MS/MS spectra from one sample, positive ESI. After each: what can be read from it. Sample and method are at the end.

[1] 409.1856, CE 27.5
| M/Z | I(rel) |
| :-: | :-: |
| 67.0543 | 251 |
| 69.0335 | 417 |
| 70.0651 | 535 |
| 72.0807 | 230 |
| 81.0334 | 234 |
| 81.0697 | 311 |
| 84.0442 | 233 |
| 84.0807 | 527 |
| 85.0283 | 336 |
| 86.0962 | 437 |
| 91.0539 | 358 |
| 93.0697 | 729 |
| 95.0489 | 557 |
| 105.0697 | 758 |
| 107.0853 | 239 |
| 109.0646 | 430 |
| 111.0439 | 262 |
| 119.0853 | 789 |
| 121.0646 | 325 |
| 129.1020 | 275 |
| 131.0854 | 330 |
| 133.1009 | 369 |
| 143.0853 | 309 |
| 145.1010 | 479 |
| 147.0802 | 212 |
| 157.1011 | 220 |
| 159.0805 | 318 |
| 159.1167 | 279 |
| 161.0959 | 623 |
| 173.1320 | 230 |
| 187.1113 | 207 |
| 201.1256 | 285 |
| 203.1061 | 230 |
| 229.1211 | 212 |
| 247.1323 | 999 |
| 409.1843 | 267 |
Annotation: Precursor loses C6H10O5 to 247.1323, C6H12O6 to 229.1211. Low-mass fragments fit 173.1320 C13H17+, 159.1167 C12H15+, 157.1011 C12H13+, 145.1010 C11H13+, 143.0853 C11H11+, 133.1009 C10H13+, 131.0854 C10H11+, 129.1020 C6H13N2O+, 121.0646 C8H9O+, 119.0853 C9H11+, 111.0439 C6H7O2+, 109.0646 C7H9O+, 107.0853 C8H11+, 105.0697 C8H9+, 95.0489 C6H7O+, 93.0697 C7H9+, 91.0539 C7H7+, 86.0962 C5H12N+, 85.0283 C4H5O2+, 84.0807 C5H10N+, 84.0442 C4H6NO+, 81.0697 C6H9+, 81.0334 C5H5O+, 72.0807 C4H10N+, 70.0651 C4H8N+, 69.0335 C4H5O+, 67.0543 C5H7+.

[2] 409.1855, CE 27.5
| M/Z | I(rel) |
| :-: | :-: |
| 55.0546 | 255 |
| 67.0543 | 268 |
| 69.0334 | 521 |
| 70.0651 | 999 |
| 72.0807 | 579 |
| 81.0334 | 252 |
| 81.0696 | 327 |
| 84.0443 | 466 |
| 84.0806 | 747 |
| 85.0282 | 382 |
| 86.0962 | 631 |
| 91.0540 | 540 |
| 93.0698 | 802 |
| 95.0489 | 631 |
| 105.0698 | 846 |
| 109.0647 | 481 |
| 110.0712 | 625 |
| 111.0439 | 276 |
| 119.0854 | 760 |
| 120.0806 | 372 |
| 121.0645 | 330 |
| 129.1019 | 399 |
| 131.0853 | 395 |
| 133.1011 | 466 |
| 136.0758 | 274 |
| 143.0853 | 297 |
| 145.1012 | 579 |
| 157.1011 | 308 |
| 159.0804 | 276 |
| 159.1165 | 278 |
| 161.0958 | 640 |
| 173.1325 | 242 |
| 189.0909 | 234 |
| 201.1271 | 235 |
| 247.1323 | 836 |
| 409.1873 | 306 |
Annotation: Precursor loses C6H10O5 to 247.1323. Low-mass fragments fit 173.1325 C13H17+, 159.1165 C12H15+, 157.1011 C12H13+, 145.1012 C11H13+, 143.0853 C11H11+, 136.0758 C8H10NO+, 133.1011 C10H13+, 131.0853 C10H11+, 129.1019 C6H13N2O+, 121.0645 C8H9O+, 120.0806 C8H10N+, 119.0854 C9H11+, 111.0439 C6H7O2+, 110.0712 C5H8N3+, 109.0647 C7H9O+, 105.0698 C8H9+, 95.0489 C6H7O+, 93.0698 C7H9+, 91.0540 C7H7+, 86.0962 C5H12N+, 85.0282 C4H5O2+, 84.0806 C5H10N+, 84.0443 C4H6NO+, 81.0696 C6H9+, 81.0334 C5H5O+, 72.0807 C4H10N+, 70.0651 C4H8N+, 69.0334 C4H5O+, 67.0543 C5H7+, 55.0546 C4H7+.

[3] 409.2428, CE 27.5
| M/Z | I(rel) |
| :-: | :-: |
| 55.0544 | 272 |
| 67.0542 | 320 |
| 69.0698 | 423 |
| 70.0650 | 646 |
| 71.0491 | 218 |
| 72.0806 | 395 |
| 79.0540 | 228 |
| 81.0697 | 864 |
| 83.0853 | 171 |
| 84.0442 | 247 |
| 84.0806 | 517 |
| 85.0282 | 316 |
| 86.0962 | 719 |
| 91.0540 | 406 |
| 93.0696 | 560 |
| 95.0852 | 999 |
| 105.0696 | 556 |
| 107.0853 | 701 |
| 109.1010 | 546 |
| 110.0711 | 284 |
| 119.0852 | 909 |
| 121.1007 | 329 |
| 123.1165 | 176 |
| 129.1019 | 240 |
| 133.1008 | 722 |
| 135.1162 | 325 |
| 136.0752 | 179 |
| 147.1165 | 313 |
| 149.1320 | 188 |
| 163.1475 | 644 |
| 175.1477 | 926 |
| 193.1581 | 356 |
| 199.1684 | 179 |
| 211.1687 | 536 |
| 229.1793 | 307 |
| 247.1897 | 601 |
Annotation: Precursor loses C6H10O5 to 247.1897, C6H12O6 to 229.1793. Low-mass fragments fit 163.1475 C12H19+, 149.1320 C11H17+, 147.1165 C11H15+, 136.0752 C8H10NO+, 135.1162 C10H15+, 133.1008 C10H13+, 129.1019 C6H13N2O+, 123.1165 C9H15+, 121.1007 C9H13+, 119.0852 C9H11+, 110.0711 C5H8N3+, 109.1010 C8H13+, 107.0853 C8H11+, 105.0696 C8H9+, 95.0852 C7H11+, 93.0696 C7H9+, 91.0540 C7H7+, 86.0962 C5H12N+, 85.0282 C4H5O2+, 84.0806 C5H10N+, 84.0442 C4H6NO+, 83.0853 C6H11+, 81.0697 C6H9+, 79.0540 C6H7+, 72.0806 C4H10N+, 71.0491 C4H7O+, 70.0650 C4H8N+, 69.0698 C5H9+, 67.0542 C5H7+, 55.0544 C4H7+.

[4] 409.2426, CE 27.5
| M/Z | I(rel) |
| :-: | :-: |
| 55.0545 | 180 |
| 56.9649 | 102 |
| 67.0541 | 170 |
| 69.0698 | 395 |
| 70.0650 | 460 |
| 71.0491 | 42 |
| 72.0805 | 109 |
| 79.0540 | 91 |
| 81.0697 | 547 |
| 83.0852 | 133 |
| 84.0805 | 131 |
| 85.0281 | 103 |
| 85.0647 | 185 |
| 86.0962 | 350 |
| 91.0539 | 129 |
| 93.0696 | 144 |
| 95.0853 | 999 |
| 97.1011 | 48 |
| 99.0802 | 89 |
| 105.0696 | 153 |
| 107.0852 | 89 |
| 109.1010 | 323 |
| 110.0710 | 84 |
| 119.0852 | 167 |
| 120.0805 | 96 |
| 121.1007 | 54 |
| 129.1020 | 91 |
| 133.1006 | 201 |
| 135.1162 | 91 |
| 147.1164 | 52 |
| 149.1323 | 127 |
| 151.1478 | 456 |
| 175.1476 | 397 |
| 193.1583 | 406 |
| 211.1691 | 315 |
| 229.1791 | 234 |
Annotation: Precursor loses C6H12O6 to 229.1791. Low-mass fragments fit 151.1478 C11H19+, 149.1323 C11H17+, 147.1164 C11H15+, 135.1162 C10H15+, 133.1006 C10H13+, 129.1020 C6H13N2O+, 121.1007 C9H13+, 120.0805 C8H10N+, 119.0852 C9H11+, 110.0710 C5H8N3+, 109.1010 C8H13+, 107.0852 C8H11+, 105.0696 C8H9+, 99.0802 C6H11O+, 95.0853 C7H11+, 93.0696 C7H9+, 91.0539 C7H7+, 86.0962 C5H12N+, 85.0647 C5H9O+, 85.0281 C4H5O2+, 84.0805 C5H10N+, 83.0852 C6H11+, 81.0697 C6H9+, 79.0540 C6H7+, 72.0805 C4H10N+, 70.0650 C4H8N+, 69.0698 C5H9+, 67.0541 C5H7+, 55.0545 C4H7+.

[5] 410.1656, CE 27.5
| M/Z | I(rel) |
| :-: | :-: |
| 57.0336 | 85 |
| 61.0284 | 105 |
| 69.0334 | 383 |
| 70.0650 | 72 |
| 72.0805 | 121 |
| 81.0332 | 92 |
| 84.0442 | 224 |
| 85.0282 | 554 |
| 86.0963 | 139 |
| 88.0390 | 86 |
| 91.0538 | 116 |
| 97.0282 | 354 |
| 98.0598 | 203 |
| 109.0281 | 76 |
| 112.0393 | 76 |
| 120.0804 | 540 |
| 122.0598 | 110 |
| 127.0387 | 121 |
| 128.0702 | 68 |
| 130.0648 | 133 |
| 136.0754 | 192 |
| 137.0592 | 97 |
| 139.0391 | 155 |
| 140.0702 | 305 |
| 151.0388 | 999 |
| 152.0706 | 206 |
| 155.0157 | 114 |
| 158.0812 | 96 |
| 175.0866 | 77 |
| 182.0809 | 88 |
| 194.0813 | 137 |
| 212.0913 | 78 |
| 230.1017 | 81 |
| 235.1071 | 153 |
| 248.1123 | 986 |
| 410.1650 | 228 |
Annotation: Tentative composition C16H28NO11+.
Assigned peaks: 57.0336 C3H5O+ | 61.0284 C2H5O2+ | 69.0334 C4H5O+ | 70.0650 C4H8N+ | 72.0805 C4H10N+ | 81.0332 C5H5O+ | 84.0442 C4H6NO+ | 85.0282 C4H5O2+ | 86.0963 C5H12N+ | 88.0390 C3H6NO2+ | 91.0538 C7H7+ | 97.0282 C5H5O2+ | 98.0598 C5H8NO+ | 109.0281 C6H5O2+ | 112.0393 C5H6NO2+ | 120.0804 C8H10N+ | 122.0598 C7H8NO+ | 127.0387 C6H7O3+ | 128.0702 C6H10NO2+ | 130.0648 C9H8N+ | 136.0754 C8H10NO+ | 137.0592 C8H9O2+ | 139.0391 C7H7O3+ | 140.0702 C7H10NO2+ | 151.0388 C8H7O3+ | 152.0706 C8H10NO2+ | 158.0812 C7H12NO3+ | 182.0809 C9H12NO3+ | 194.0813 C10H12NO3+ | 212.0913 C10H14NO4+ (loss of C6H14O7) | 230.1017 C10H16NO5+ (loss of C6H12O6) | 248.1123 C10H18NO6+ (loss of C6H10O5) | 410.1650 C16H28NO11+ (precursor)

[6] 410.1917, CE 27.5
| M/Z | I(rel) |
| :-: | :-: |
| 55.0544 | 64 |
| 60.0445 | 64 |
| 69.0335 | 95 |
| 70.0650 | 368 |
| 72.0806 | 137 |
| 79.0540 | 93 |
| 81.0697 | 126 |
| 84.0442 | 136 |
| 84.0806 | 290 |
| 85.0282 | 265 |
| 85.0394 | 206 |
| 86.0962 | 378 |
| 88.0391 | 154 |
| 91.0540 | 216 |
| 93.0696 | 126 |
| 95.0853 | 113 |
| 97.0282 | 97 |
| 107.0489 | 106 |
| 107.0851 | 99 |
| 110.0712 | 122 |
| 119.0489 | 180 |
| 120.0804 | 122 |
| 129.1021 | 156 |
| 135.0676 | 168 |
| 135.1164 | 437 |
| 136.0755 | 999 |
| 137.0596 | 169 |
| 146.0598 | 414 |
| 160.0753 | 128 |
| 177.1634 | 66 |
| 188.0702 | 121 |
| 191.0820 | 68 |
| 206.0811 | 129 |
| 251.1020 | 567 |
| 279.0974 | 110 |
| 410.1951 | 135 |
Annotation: Tentative composition C19H28N3O7+.
Assigned peaks: 55.0544 C4H7+ | 60.0445 C2H6NO+ | 69.0335 C4H5O+ | 70.0650 C4H8N+ | 72.0806 C4H10N+ | 79.0540 C6H7+ | 81.0697 C6H9+ | 84.0442 C4H6NO+ | 84.0806 C5H10N+ | 85.0282 C4H5O2+ | 85.0394 C3H5N2O+ | 86.0962 C5H12N+ | 88.0391 C3H6NO2+ | 91.0540 C7H7+ | 93.0696 C7H9+ | 95.0853 C7H11+ | 97.0282 C5H5O2+ | 107.0489 C7H7O+ | 107.0851 C8H11+ | 110.0712 C5H8N3+ | 119.0489 C8H7O+ | 120.0804 C8H10N+ | 129.1021 C6H13N2O+ | 135.0676 C8H9NO+• | 135.1164 C10H15+ | 136.0755 C8H10NO+ | 137.0596 C8H9O2+ | 146.0598 C9H8NO+ | 160.0753 C10H10NO+ | 177.1634 C13H21+ | 188.0702 C11H10NO2+ | 191.0820 C10H11N2O2+ | 206.0811 C11H12NO3+ | 251.1020 C12H15N2O4+ (loss of C7H13NO3) | 279.0974 C13H15N2O5+ (loss of C6H13NO2) | 410.1951 C19H28N3O7+ (precursor)
Chance of each structure for C19H27N3O7 [M+H]+: Asp-Tyr-Ile, CCC(C)C(NC(=O)C(Cc1ccc(O)cc1)NC(=O)C(N)CC(=O)O)C(=O)O, p=15% | Asp-Tyr-Leu, CC(C)CC(NC(=O)C(Cc1ccc(O)cc1)NC(=O)C(N)CC(=O)O)C(=O)O, p=10% | Tyr-Asp-Ile, CCC(C)C(NC(=O)C(CC(=O)O)NC(=O)C(N)Cc1ccc(O)cc1)C(=O)O, p=10% | Tyr-Asp-Leu, CC(C)CC(NC(=O)C(CC(=O)O)NC(=O)C(N)Cc1ccc(O)cc1)C(=O)O, p=9% | not listed, p=56%

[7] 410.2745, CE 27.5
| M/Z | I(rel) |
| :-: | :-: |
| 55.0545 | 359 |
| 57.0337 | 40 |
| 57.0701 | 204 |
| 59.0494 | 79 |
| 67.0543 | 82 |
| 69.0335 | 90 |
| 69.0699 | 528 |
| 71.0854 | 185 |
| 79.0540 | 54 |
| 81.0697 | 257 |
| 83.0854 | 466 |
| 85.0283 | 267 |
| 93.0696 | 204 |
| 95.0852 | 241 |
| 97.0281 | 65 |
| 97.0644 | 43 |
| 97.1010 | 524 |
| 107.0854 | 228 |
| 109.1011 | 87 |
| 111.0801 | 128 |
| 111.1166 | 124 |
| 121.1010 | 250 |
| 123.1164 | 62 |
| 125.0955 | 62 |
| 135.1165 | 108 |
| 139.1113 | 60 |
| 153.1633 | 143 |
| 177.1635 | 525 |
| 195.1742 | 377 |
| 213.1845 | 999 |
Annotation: [M+NH4]+ of C19H36O8; probably CC(O)CCC1C(COC2OC(CO)C(O)C(O)C2O)CC(O)CC1(C)C or a near isomer.
Assigned peaks: 55.0545 C4H7+ | 57.0337 C3H5O+ | 57.0701 C4H9+ | 59.0494 C3H7O+ | 67.0543 C5H7+ | 69.0335 C4H5O+ | 69.0699 C5H9+ | 71.0854 C5H11+ | 79.0540 C6H7+ | 81.0697 C6H9+ | 83.0854 C6H11+ | 85.0283 C4H5O2+ | 93.0696 C7H9+ | 95.0852 C7H11+ | 97.0281 C5H5O2+ | 97.0644 C6H9O+ | 97.1010 C7H13+ | 107.0854 C8H11+ | 109.1011 C8H13+ | 111.0801 C7H11O+ | 111.1166 C8H15+ | 121.1010 C9H13+ | 123.1164 C9H15+ | 125.0955 C8H13O+ | 135.1165 C10H15+ | 139.1113 C9H15O+ | 153.1633 C11H21+ | 177.1635 C13H21+ | 195.1742 C13H23O+ | 213.1845 C13H25O2+ (loss of C6H15NO6)
Chance of each structure for C19H36O8 [M+NH4]+: CC(O)CCC1C(COC2OC(CO)C(O)C(O)C2O)CC(O)CC1(C)C, p=13% | iso-dihydrodendranthemoside A, CC(O)CCC1(O)C(C)CC(OC2OC(CO)C(O)C(O)C2O)CC1(C)C, p=3% | not listed, p=84%

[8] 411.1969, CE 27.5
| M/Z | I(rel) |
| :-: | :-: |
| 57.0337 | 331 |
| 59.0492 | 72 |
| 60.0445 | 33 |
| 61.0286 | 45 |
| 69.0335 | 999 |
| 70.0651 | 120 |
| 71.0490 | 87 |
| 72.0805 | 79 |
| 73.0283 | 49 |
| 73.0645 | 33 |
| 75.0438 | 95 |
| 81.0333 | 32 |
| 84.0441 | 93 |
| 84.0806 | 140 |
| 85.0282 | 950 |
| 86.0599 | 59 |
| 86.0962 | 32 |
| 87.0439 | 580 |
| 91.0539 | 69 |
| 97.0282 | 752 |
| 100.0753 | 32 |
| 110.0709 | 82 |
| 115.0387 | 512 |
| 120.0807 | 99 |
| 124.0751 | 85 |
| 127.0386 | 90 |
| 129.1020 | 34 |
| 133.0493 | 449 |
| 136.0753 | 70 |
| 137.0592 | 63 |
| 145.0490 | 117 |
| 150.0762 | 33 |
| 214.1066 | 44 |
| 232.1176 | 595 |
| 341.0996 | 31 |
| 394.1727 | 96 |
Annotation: [M+NH4]+ of C16H27NO10; probably CC(C)C(C#N)OC1OC(COC2OCC(O)(CO)C2O)C(O)C(O)C1O or a near isomer. Likely class: Organooxygen compounds.
Assigned peaks: 57.0337 C3H5O+ | 59.0492 C3H7O+ | 61.0286 C2H5O2+ | 69.0335 C4H5O+ | 70.0651 C4H8N+ | 71.0490 C4H7O+ | 72.0805 C4H10N+ | 73.0283 C3H5O2+ | 75.0438 C3H7O2+ | 84.0441 C4H6NO+ | 84.0806 C5H10N+ | 85.0282 C4H5O2+ | 86.0599 C4H8NO+ | 87.0439 C4H7O2+ | 91.0539 C7H7+ | 97.0282 C5H5O2+ | 115.0387 C5H7O3+ | 120.0807 C8H10N+ | 124.0751 C7H10NO+ | 127.0386 C6H7O3+ | 133.0493 C5H9O4+ | 136.0753 C8H10NO+ | 137.0592 C8H9O2+ | 145.0490 C6H9O4+ | 214.1066 C10H16NO4+ (loss of C6H15NO6) | 232.1176 C10H18NO5+ (loss of C6H13NO5)
Chance of each structure for C16H27NO10 [M+NH4]+: CC(C)C(C#N)OC1OC(COC2OCC(O)(CO)C2O)C(O)C(O)C1O, p=13% | CCC(C)(C#N)OC1OC(COC2OCC(O)(CO)C2O)C(O)C(O)C1O, p=6% | not listed, p=81%

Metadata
Source given for the study: Manihot esculenta
Acquired on: Q Exactive
Dataset: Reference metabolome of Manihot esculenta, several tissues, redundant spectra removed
